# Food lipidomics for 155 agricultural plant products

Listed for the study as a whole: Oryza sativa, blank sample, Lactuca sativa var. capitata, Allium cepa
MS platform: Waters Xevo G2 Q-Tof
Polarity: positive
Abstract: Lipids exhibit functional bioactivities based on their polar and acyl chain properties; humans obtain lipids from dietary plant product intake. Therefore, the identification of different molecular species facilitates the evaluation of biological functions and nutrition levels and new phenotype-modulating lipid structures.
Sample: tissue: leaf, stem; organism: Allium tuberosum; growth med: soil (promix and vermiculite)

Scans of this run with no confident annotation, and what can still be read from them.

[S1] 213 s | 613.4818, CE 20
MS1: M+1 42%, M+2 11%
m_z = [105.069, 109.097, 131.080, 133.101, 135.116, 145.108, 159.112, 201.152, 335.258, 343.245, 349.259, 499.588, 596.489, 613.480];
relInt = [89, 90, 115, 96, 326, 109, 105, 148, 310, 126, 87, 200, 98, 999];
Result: Best ion formula, uncertain: C39H65O5+. This scan alone may not settle the call.

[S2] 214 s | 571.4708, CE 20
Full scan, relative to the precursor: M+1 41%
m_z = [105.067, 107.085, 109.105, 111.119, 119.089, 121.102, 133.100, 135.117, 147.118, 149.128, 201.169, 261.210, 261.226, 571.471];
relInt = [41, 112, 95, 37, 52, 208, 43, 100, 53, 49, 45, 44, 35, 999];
ion = ["", "C8H11+", "", "C8H15+", "", "", "C10H13+", "C10H15+", "C11H15+", "", "", "", "", "precursor"]
Result: Best ion formula, uncertain: C37H63O4+. This scan alone may not settle the call.

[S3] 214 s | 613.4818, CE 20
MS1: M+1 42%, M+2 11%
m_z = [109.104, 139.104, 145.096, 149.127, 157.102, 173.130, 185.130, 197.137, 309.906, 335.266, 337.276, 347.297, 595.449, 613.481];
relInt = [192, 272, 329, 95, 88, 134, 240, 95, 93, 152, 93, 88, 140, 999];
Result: Best ion formula, uncertain: C39H65O5+. This scan alone may not settle the call.

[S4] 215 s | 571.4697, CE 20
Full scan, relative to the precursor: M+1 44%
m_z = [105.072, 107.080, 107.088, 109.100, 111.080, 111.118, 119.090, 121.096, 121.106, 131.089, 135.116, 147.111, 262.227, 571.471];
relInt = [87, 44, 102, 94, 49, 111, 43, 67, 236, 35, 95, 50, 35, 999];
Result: Best ion formula, uncertain: C37H63O4+.

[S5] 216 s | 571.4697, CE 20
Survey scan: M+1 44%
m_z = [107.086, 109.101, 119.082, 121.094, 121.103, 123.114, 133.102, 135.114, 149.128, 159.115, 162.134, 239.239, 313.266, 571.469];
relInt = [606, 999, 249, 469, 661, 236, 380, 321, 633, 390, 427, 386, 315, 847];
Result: Best ion formula, uncertain: C37H63O4+. Some main peaks are unassigned, so the spectrum may be mixed.

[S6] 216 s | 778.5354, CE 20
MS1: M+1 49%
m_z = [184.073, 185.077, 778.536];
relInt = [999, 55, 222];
ion = ["C5H15NO4P+", "", "precursor"]
Result: Likely formula C44H76NO8P ([M+H]+, ion C44H77NO8P+). Class: Glycerophospholipids.

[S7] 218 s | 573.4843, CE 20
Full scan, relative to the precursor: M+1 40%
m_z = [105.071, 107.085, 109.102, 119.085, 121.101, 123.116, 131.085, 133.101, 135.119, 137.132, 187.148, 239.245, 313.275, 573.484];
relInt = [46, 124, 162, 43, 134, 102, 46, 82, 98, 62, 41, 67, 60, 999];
ion = ["C8H9+", "C8H11+", "C8H13+", "C9H11+", "", "C9H15+", "C10H11+", "C10H13+", "", "C10H17+", "C14H19+", "", "C19H37O3+", "precursor"]
Result: Best ion formula, uncertain: C37H65O4+.

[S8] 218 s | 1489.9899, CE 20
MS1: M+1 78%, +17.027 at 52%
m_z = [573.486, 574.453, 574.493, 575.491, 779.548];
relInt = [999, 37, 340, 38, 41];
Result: Best ion formula, uncertain: C80H147O20P2+. This ion alone may not settle the call. Some main peaks are unassigned, so the spectrum may be mixed.

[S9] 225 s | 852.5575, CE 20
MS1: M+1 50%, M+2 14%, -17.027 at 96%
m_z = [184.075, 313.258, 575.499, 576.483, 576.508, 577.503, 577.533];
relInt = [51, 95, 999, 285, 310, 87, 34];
ion = ["", "", "", "C32H66NO7+", "", "", ""]
Result: Best ion formula, uncertain: C43H83NO13P+.

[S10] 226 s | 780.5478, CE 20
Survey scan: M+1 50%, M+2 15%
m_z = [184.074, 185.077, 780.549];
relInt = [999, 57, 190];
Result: Likely the lipid PC 36:5 (C44H78NO8P, [M+H]+). This scan alone may not settle the call.

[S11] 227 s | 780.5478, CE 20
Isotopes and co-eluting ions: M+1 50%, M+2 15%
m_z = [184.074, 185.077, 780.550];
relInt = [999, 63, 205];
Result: Likely the lipid PC 36:5 (C44H78NO8P, [M+H]+). This scan alone may not settle the call.

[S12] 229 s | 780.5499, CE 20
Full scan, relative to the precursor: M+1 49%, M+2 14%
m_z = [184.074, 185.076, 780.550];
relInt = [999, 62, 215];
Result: Likely the lipid PC 36:5 (C44H78NO8P, [M+H]+). This scan alone may not settle the call.

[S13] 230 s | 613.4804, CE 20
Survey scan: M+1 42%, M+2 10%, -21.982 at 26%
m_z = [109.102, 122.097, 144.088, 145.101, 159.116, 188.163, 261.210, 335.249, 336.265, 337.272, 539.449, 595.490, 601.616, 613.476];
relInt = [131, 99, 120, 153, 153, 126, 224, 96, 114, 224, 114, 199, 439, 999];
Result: Ion formula C39H65O5+; adduct and structure open. This scan alone may not settle the call.

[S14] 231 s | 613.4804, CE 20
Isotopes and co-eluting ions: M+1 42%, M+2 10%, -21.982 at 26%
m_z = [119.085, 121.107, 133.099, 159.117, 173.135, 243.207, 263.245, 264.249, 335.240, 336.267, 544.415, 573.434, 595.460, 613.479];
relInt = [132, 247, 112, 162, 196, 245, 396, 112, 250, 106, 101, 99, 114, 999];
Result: Ion formula C39H65O5+; adduct and structure open. This scan alone may not settle the call.

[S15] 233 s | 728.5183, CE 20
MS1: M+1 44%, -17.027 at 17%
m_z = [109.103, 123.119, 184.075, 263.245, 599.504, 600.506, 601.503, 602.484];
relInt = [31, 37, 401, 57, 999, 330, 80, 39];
ion = ["", "", "", "", "C39H67O4+", "", "", ""]
Result: Best ion formula, uncertain: C40H75NO8P+.
